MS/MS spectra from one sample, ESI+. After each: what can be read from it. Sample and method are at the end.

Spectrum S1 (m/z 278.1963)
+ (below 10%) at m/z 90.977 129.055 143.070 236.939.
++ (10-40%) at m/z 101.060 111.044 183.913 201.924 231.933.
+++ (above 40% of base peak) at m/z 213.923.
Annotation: Ion formula probably C13H28NO5+. This spectrum alone may not be enough to confirm it. Some main peaks are unassigned, so the spectrum may be mixed. It comes off at 13.8 min.

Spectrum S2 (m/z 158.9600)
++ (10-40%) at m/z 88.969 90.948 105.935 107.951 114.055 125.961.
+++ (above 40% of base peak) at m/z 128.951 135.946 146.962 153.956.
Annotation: Likely inorganic or metal-containing ion. (p = 0.80). It comes off at 13.8 min.

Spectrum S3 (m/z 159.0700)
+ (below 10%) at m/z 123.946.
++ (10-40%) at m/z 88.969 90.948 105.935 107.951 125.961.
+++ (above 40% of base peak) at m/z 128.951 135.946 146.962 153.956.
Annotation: Likely inorganic or metal-containing ion. This scan alone may not settle the call. (p = 0.78). It comes off at 13.8 min.

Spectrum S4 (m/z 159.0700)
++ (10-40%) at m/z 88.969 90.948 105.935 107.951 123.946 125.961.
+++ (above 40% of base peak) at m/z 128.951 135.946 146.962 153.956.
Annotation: Likely inorganic or metal-containing ion. This scan alone may not settle the call. (p = 0.78). It comes off at 13.7 min.

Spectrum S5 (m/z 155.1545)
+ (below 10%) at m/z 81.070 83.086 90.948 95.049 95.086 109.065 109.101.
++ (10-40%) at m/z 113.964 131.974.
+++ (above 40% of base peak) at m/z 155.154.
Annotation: Fragments with one fitting formula: 109.101 C8H13+, 95.086 C7H11+, 83.086 C6H11+, 81.070 C6H9+. It comes off at 13.7 min.

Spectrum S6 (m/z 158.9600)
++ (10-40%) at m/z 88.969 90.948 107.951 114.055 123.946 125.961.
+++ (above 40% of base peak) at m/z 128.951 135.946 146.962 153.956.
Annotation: Likely inorganic or metal-containing ion. (p = 0.80). It comes off at 13.7 min.

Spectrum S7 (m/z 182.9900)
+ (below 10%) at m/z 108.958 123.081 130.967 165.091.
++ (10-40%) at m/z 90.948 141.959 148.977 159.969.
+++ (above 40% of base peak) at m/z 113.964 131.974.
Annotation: Likely inorganic or metal-containing ion. (p = 0.80). It comes off at 13.8 min.

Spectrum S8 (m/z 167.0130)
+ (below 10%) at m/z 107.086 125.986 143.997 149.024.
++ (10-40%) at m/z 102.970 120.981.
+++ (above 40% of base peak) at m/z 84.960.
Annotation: Likely inorganic or metal-containing ion. (p = 0.80). It comes off at 13.8 min.

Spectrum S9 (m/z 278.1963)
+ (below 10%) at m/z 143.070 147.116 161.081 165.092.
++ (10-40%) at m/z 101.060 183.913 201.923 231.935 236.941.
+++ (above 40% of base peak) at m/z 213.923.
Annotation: Fragments with one fitting formula: 161.081 C7H13O4+, 101.060 C5H9O2+. It comes off at 13.9 min.

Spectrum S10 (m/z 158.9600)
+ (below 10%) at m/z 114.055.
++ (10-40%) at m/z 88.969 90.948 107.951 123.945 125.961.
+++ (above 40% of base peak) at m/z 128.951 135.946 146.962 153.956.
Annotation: Likely inorganic or metal-containing ion. (p = 0.80). It comes off at 13.9 min.

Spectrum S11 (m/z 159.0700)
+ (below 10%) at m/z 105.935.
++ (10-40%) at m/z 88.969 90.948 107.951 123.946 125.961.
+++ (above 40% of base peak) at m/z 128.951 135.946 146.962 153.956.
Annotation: Likely inorganic or metal-containing ion. This scan alone may not settle the call. (p = 0.78). It comes off at 13.7 min.

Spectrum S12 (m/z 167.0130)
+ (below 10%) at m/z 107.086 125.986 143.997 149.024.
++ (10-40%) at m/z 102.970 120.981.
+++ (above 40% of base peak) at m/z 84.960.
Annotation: Likely inorganic or metal-containing ion. (p = 0.80). It comes off at 13.9 min.

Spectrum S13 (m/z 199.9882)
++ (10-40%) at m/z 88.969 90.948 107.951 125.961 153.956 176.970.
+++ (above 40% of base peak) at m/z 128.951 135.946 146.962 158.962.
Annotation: Likely inorganic or metal-containing ion. (p = 0.80). It comes off at 13.7 min.

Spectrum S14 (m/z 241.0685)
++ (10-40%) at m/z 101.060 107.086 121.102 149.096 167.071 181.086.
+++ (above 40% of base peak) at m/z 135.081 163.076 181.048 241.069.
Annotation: Tentatively triacetin, CC(=O)OCC(COC(C)=O)OC(C)=O or a related isomer (C9H14O6, [M+Na]+). (p = 0.61). It comes off at 13.7 min.
Peak formulas, by exact mass: 101.060 C5H9O2+ (C4H5NaO4 lost); 167.071 C9H11O3+ (H3NaO3 lost); 181.048 C7H10NaO4+ (C2H4O2 lost); 241.069 C9H14NaO6+ (precursor)

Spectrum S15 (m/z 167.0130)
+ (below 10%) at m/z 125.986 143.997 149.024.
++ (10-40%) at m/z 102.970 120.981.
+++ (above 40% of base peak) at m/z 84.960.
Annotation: Likely inorganic or metal-containing ion. (p = 0.80). It comes off at 13.7 min.

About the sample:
Source given for the study: environmental samples
Acquired on: Q Exactive
Study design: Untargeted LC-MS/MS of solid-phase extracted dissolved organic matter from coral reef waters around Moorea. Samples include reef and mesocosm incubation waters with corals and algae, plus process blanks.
Sample metadata: extract: solid-phase extraction (PPL); setting: coral reef, Moorea; material: reef seawater dissolved organic matter (PPL extract)
Title: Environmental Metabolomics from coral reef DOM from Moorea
